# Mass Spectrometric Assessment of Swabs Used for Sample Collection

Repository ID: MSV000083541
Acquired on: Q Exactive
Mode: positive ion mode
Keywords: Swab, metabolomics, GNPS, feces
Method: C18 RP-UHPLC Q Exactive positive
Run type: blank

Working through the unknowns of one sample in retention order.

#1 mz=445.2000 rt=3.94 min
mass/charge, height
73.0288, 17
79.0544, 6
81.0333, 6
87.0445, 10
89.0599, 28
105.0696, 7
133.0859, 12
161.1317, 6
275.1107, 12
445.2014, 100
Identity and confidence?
Low-mass fragments fit 105.0696 C8H9+, 89.0599 C4H9O2+, 87.0445 C4H7O2+, 79.0544 C6H7+, 73.0288 C3H5O2+. Often a marker: 89.0599 (polyethylene glycol unit); isomers are possible. Tentative formulas, best first: C20H33N2O7S+ (score 0.10, explains 93%). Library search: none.

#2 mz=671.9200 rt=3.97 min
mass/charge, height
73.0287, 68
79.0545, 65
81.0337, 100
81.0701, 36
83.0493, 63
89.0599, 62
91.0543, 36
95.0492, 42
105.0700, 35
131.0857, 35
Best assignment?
Low-mass fragments fit 131.0857 C10H11+, 105.0700 C8H9+, 91.0543 C7H7+, 89.0599 C4H9O2+, 81.0701 C6H9+, 79.0545 C6H7+, 73.0287 C3H5O2+. Often a marker: 91.0543 (benzyl or tropylium), 89.0599 (polyethylene glycol unit); isomers are possible. No formula scored well. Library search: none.

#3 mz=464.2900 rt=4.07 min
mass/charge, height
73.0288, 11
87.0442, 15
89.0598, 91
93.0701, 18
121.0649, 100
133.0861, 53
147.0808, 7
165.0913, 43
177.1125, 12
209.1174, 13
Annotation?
Low-mass fragments fit 93.0701 C7H9+, 89.0598 C4H9O2+, 87.0442 C4H7O2+, 73.0288 C3H5O2+. Often a marker: 89.0598 (polyethylene glycol unit); isomers are possible. No formula scored well. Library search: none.

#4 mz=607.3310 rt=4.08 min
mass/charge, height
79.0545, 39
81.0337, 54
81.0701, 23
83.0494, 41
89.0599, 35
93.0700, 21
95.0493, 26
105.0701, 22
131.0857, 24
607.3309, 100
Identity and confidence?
C27H52NaO13+; most likely C27H52O13 as [M+Na]+. No structure assigned. Another ion of the same compound would help confirm this.
Peak assignments: 79.0545 = C6H7+; 81.0337 = C5H5O+; 81.0701 = C6H9+; 83.0494 = C5H7O+; 89.0599 = C4H9O2+; 93.0700 = C7H9+; 95.0493 = C6H7O+; 105.0701 = C8H9+; 131.0857 = C10H11+; 607.3309 = C27H52NaO13+ (precursor)

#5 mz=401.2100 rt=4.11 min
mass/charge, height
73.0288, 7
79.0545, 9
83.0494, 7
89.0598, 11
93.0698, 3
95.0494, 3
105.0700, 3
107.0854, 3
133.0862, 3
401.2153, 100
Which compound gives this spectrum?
Low-mass fragments fit 107.0854 C8H11+, 105.0700 C8H9+, 93.0698 C7H9+, 89.0598 C4H9O2+, 79.0545 C6H7+, 73.0288 C3H5O2+. Often a marker: 89.0598 (polyethylene glycol unit); isomers are possible. No formula scored well. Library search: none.

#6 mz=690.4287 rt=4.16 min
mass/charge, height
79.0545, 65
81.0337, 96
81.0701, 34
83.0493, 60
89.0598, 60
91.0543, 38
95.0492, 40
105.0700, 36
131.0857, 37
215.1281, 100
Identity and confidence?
C31H64NO15+; most likely C31H60O15 as [M+NH4]+. No structure assigned. This scan alone may not settle the call.
Possible structures for C31H60O15 [M+NH4]+ (probability): O=C(O)CCCCCCCC(=O)OCCOCCOCCOCCOCCOCCOCCOCCOCCOCCOCCO (in silico) 0.16; other 0.84
Peak assignments: 79.0545 = C6H7+; 81.0337 = C5H5O+; 81.0701 = C6H9+; 83.0493 = C5H7O+; 89.0598 = C4H9O2+; 91.0543 = C7H7+; 95.0492 = C6H7O+; 105.0700 = C8H9+; 131.0857 = C10H11+; 215.1281 = C11H19O4+

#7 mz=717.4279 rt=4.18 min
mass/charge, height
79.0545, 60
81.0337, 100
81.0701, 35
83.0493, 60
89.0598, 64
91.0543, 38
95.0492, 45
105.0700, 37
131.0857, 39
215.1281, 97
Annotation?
Low-mass fragments fit 131.0857 C10H11+, 105.0700 C8H9+, 91.0543 C7H7+, 89.0598 C4H9O2+, 81.0701 C6H9+, 79.0545 C6H7+. Often a marker: 91.0543 (benzyl or tropylium), 89.0598 (polyethylene glycol unit); isomers are possible. Tentative formulas, best first: C33H65O16+ (score 0.12, explains 100%). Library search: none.

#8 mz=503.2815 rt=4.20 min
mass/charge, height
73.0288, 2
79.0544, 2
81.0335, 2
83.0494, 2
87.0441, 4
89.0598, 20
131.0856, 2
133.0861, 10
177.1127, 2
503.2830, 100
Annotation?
Low-mass fragments fit 131.0856 C10H11+, 89.0598 C4H9O2+, 87.0441 C4H7O2+, 79.0544 C6H7+, 73.0288 C3H5O2+. Often a marker: 89.0598 (polyethylene glycol unit); isomers are possible. No formula scored well. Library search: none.

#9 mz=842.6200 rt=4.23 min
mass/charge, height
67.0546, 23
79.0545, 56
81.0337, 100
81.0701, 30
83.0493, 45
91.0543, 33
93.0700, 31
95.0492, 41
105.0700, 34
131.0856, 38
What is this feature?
Low-mass fragments fit 131.0856 C10H11+, 105.0700 C8H9+, 93.0700 C7H9+, 91.0543 C7H7+, 81.0701 C6H9+, 79.0545 C6H7+, 67.0546 C5H7+. Often a marker: 91.0543 (benzyl or tropylium); isomers are possible. No formula scored well. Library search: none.

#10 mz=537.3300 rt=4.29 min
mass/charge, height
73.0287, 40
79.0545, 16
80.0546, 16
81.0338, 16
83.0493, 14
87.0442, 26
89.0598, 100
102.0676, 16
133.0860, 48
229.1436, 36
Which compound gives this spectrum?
Low-mass fragments fit 89.0598 C4H9O2+, 87.0442 C4H7O2+, 79.0545 C6H7+, 73.0287 C3H5O2+. Often a marker: 89.0598 (polyethylene glycol unit); isomers are possible. Tentative formulas, best first: C26H49O11+ (score 0.11, explains 95%). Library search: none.

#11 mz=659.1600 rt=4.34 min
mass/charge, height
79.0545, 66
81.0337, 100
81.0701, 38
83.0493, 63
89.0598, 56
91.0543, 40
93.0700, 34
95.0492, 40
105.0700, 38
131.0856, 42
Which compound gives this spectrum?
Low-mass fragments fit 131.0856 C10H11+, 105.0700 C8H9+, 93.0700 C7H9+, 91.0543 C7H7+, 89.0598 C4H9O2+, 81.0701 C6H9+, 79.0545 C6H7+. Often a marker: 91.0543 (benzyl or tropylium), 89.0598 (polyethylene glycol unit); isomers are possible. Tentative formulas, best first: C31H31O16+ (score 0.41, explains 100%). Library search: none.

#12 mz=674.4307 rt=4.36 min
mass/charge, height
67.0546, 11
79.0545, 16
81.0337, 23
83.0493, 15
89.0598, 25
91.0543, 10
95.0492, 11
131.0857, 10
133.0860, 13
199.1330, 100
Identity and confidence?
Low-mass fragments fit 131.0857 C10H11+, 91.0543 C7H7+, 89.0598 C4H9O2+, 79.0545 C6H7+, 67.0546 C5H7+. Often a marker: 89.0598 (polyethylene glycol unit); isomers are possible. Tentative formulas, best first: C31H64NO14+ (score 0.08, explains 100%). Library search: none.

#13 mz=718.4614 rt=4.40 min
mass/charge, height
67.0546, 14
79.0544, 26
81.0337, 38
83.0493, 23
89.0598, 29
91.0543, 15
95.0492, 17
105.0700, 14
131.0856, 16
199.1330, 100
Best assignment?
Low-mass fragments fit 131.0856 C10H11+, 105.0700 C8H9+, 91.0543 C7H7+, 89.0598 C4H9O2+, 79.0544 C6H7+, 67.0546 C5H7+. Often a marker: 91.0543 (benzyl or tropylium), 89.0598 (polyethylene glycol unit); isomers are possible. Tentative formulas, best first: C37H69NO10P+ (score 0.12, explains 100%). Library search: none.

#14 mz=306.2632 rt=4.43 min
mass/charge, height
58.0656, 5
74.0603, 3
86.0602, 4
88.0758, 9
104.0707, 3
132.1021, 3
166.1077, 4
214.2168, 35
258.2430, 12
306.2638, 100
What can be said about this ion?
Best ion formula, uncertain: C16H36NO4+.
Possible structures for C16H35NO4 [M+H]+ (probability): 3-[decyl(2,3-dihydroxypropyl)amino]propane-1,2-diol, CCCCCCCCCCN(CC(O)CO)CC(O)CO 0.09; CCCCCCCCCC[N+]([O-])(CCO)CCOCCO (in silico) 0.06; other 0.85
Peak assignments: 58.0656 = C3H8N+; 74.0603 = C3H8NO+; 86.0602 = C4H8NO+; 88.0758 = C4H10NO+; 104.0707 = C4H10NO2+; 132.1021 = C6H14NO2+; 166.1077 = C6H16NO4+; 214.2168 = C13H28NO+ (C3H8O3 lost); 258.2430 = C15H32NO2+ (CH4O2 lost); 306.2638 = C16H36NO4+ (precursor)

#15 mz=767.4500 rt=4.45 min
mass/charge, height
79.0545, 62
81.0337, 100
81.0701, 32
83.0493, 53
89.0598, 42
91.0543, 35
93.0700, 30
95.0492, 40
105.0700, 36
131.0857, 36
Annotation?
Low-mass fragments fit 131.0857 C10H11+, 105.0700 C8H9+, 93.0700 C7H9+, 91.0543 C7H7+, 89.0598 C4H9O2+, 81.0701 C6H9+, 79.0545 C6H7+. Often a marker: 91.0543 (benzyl or tropylium), 89.0598 (polyethylene glycol unit); isomers are possible. No formula scored well. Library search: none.

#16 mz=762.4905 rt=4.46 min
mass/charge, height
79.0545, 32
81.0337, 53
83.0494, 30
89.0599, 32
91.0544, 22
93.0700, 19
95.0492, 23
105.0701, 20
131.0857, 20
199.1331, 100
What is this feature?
Low-mass fragments fit 131.0857 C10H11+, 105.0701 C8H9+, 93.0700 C7H9+, 91.0544 C7H7+, 89.0599 C4H9O2+, 79.0545 C6H7+. Often a marker: 91.0544 (benzyl or tropylium), 89.0599 (polyethylene glycol unit); isomers are possible. No formula scored well. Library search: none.

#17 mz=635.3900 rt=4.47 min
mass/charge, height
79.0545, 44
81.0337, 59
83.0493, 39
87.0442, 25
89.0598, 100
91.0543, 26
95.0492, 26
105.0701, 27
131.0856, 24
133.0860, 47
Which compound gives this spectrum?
Low-mass fragments fit 131.0856 C10H11+, 105.0701 C8H9+, 91.0543 C7H7+, 89.0598 C4H9O2+, 87.0442 C4H7O2+, 79.0545 C6H7+. Often a marker: 91.0543 (benzyl or tropylium), 89.0598 (polyethylene glycol unit); isomers are possible. No formula scored well. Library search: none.

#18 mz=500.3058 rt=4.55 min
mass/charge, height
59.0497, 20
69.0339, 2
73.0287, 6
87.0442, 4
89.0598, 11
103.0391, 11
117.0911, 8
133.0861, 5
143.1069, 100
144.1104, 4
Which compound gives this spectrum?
Tentatively CCCCCC(=O)OCCOCCOCCOCCOCCOCCOCCOCC(=O)O (C22H42O11, [M+NH4]+).
Possible structures for C22H42O11 [M+NH4]+ (probability): CCCCCC(=O)OCCOCCOCCOCCOCCOCCOCCOCC(=O)O 0.52; other 0.48
Peak assignments: 59.0497 = C3H7O+; 73.0287 = C3H5O2+; 87.0442 = C4H7O2+; 89.0598 = C4H9O2+; 103.0391 = C4H7O3+; 117.0911 = C6H13O2+; 143.1069 = C8H15O2+

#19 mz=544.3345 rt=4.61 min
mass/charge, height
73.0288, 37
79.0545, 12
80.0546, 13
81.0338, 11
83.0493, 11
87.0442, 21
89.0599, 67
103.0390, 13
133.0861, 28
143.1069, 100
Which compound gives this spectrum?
[M+NH4]+ of C24H46O12; a weak lead is CCCCCC(=O)OCCOCCOCCOCCOCCOCCOCCOCCOCC(=O)O or something close to it. Class: Carboxylic acids and derivatives.
Possible structures for C24H46O12 [M+NH4]+ (probability): CCCCCC(=O)OCCOCCOCCOCCOCCOCCOCCOCCOCC(=O)O 0.36; other 0.64
Peak assignments: 73.0288 = C3H5O2+; 79.0545 = C6H7+; 81.0338 = C5H5O+; 83.0493 = C5H7O+; 87.0442 = C4H7O2+; 89.0599 = C4H9O2+; 103.0390 = C4H7O3+; 143.1069 = C8H15O2+

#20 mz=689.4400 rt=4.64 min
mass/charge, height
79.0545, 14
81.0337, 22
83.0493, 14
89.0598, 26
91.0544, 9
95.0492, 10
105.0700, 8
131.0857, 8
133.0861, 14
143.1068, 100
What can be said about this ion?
Low-mass fragments fit 131.0857 C10H11+, 105.0700 C8H9+, 91.0544 C7H7+, 89.0598 C4H9O2+, 79.0545 C6H7+. Often a marker: 89.0598 (polyethylene glycol unit); isomers are possible. No formula scored well. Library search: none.

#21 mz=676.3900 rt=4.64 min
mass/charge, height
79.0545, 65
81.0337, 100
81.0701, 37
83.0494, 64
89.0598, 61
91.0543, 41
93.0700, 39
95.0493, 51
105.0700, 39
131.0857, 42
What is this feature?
Low-mass fragments fit 131.0857 C10H11+, 105.0700 C8H9+, 93.0700 C7H9+, 91.0543 C7H7+, 89.0598 C4H9O2+, 81.0701 C6H9+, 79.0545 C6H7+. Often a marker: 91.0543 (benzyl or tropylium), 89.0598 (polyethylene glycol unit); isomers are possible. Tentative formulas, best first: C33H58NO13+ (score 0.17, explains 100%). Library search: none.

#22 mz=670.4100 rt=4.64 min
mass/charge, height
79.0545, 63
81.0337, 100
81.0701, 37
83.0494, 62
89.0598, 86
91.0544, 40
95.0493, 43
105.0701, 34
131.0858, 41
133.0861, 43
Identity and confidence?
Low-mass fragments fit 131.0858 C10H11+, 105.0701 C8H9+, 91.0544 C7H7+, 89.0598 C4H9O2+, 81.0701 C6H9+, 79.0545 C6H7+. Often a marker: 91.0544 (benzyl or tropylium), 89.0598 (polyethylene glycol unit); isomers are possible. Tentative formulas, best first: C35H61NO9P+ (score 0.13, explains 100%). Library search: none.

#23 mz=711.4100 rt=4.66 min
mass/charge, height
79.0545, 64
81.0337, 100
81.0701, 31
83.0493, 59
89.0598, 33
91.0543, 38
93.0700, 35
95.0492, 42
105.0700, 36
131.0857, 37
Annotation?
C32H64NaO15+; most likely C32H64O15 as [M+Na]+. No structure assigned. Another ion of the same compound would help confirm this.
Peak assignments: 79.0545 = C6H7+; 81.0337 = C5H5O+; 81.0701 = C6H9+; 83.0493 = C5H7O+; 89.0598 = C4H9O2+; 91.0543 = C7H7+; 93.0700 = C7H9+; 95.0492 = C6H7O+; 105.0700 = C8H9+; 131.0857 = C10H11+

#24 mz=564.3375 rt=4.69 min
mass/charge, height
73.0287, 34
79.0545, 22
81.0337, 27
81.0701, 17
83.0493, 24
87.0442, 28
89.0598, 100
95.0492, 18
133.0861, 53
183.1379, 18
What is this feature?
Best ion formula, uncertain: C27H50NO11+.
Peak assignments: 73.0287 = C3H5O2+; 79.0545 = C6H7+; 81.0337 = C5H5O+; 81.0701 = C6H9+; 83.0493 = C5H7O+; 87.0442 = C4H7O2+; 89.0598 = C4H9O2+; 95.0492 = C6H7O+; 183.1379 = C11H19O2+

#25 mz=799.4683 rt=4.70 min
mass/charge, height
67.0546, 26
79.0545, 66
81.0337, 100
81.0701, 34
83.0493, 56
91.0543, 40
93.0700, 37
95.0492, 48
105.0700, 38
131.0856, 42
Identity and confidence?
Low-mass fragments fit 131.0856 C10H11+, 105.0700 C8H9+, 93.0700 C7H9+, 91.0543 C7H7+, 81.0701 C6H9+, 79.0545 C6H7+, 67.0546 C5H7+. Often a marker: 91.0543 (benzyl or tropylium); isomers are possible. No formula scored well. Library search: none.

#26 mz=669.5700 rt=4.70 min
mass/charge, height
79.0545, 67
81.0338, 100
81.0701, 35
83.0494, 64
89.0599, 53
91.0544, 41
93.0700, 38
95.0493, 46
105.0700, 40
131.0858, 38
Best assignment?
Low-mass fragments fit 131.0858 C10H11+, 105.0700 C8H9+, 93.0700 C7H9+, 91.0544 C7H7+, 89.0599 C4H9O2+, 81.0701 C6H9+, 79.0545 C6H7+. Often a marker: 91.0544 (benzyl or tropylium), 89.0599 (polyethylene glycol unit); isomers are possible. No formula scored well. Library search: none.

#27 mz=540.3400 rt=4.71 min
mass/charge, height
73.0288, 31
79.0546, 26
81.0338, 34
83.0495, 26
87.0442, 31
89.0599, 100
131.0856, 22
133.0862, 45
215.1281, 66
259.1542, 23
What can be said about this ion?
Low-mass fragments fit 131.0856 C10H11+, 89.0599 C4H9O2+, 87.0442 C4H7O2+, 79.0546 C6H7+, 73.0288 C3H5O2+. Often a marker: 89.0599 (polyethylene glycol unit); isomers are possible. Tentative formulas, best first: C25H50NO11+ (score 0.20, explains 100%). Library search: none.

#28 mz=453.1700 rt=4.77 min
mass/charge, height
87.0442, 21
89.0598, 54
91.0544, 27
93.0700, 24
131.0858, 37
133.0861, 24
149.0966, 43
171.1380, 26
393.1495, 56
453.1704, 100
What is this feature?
C20H30NaO10+; most likely C20H30O10 as [M+Na]+. No structure assigned. Class: Carboxylic acids and derivatives.
Possible structures for C20H30O10 [M+Na]+ (probability): CC(=O)OC(C)CC(CC(CC1CC(OC(C)=O)CC(=O)O1)OC(C)=O)OC(C)=O 0.24; CC(=O)OCC1C(COC(C)=O)C(COC(C)=O)C(COC(C)=O)C1COC(C)=O 0.08; other 0.68
Peak assignments: 87.0442 = C4H7O2+; 89.0598 = C4H9O2+; 91.0544 = C7H7+; 93.0700 = C7H9+; 131.0858 = C10H11+; 149.0966 = C10H13O+; 171.1380 = C10H19O2+; 453.1704 = C20H30NaO10+ (precursor)

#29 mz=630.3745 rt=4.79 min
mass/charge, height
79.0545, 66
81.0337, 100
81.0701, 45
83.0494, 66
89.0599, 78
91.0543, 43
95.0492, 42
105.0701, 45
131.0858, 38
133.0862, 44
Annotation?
Low-mass fragments fit 131.0858 C10H11+, 105.0701 C8H9+, 91.0543 C7H7+, 89.0599 C4H9O2+, 81.0701 C6H9+, 79.0545 C6H7+. Often a marker: 91.0543 (benzyl or tropylium), 89.0599 (polyethylene glycol unit); isomers are possible. Tentative formulas, best first: C32H57NO9P+ (score 0.15, explains 100%). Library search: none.

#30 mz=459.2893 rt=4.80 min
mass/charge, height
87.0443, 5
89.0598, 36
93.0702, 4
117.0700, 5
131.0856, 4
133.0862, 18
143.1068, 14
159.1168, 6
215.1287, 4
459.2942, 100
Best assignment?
Low-mass fragments fit 159.1168 C12H15+, 131.0856 C10H11+, 117.0700 C9H9+, 93.0702 C7H9+, 89.0598 C4H9O2+, 87.0443 C4H7O2+. Often a marker: 89.0598 (polyethylene glycol unit); isomers are possible. Tentative formulas, best first: C23H43N2O5S+ (score 0.11, explains 97%). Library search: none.

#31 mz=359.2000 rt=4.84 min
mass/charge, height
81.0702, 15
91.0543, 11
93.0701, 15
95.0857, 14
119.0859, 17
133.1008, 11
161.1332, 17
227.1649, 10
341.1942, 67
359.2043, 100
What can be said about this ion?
Low-mass fragments fit 161.1332 C12H17+, 119.0859 C9H11+, 95.0857 C7H11+, 93.0701 C7H9+, 91.0543 C7H7+, 81.0702 C6H9+. Often a marker: 91.0543 (benzyl or tropylium); isomers are possible. No formula scored well. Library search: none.

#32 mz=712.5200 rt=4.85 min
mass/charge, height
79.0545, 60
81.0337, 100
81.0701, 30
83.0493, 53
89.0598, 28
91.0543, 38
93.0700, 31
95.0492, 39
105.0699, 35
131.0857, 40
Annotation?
Low-mass fragments fit 131.0857 C10H11+, 105.0699 C8H9+, 93.0700 C7H9+, 91.0543 C7H7+, 89.0598 C4H9O2+, 81.0701 C6H9+, 79.0545 C6H7+. Often a marker: 91.0543 (benzyl or tropylium), 89.0598 (polyethylene glycol unit); isomers are possible. Tentative formulas, best first: C36H74NO12+ (score 0.11, explains 100%). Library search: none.

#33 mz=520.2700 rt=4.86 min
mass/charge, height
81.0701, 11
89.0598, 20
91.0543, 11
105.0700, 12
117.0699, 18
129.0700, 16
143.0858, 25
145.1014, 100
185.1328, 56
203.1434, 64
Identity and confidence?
Low-mass fragments fit 145.1014 C11H13+, 143.0858 C11H11+, 129.0700 C10H9+, 117.0699 C9H9+, 105.0700 C8H9+, 91.0543 C7H7+, 89.0598 C4H9O2+, 81.0701 C6H9+. Often a marker: 89.0598 (polyethylene glycol unit); isomers are possible. Tentative formulas, best first: C31H38NO6+ (score 0.19, explains 100%). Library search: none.

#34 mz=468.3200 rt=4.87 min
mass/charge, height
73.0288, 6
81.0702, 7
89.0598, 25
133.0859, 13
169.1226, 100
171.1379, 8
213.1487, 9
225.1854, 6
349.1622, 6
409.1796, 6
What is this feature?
C22H46NO9+; most likely C22H42O9 as [M+NH4]+. No structure assigned.
Peak assignments: 73.0288 = C3H5O2+; 81.0702 = C6H9+; 89.0598 = C4H9O2+; 169.1226 = C10H17O2+; 171.1379 = C10H19O2+; 213.1487 = C12H21O3+; 225.1854 = C14H25O2+
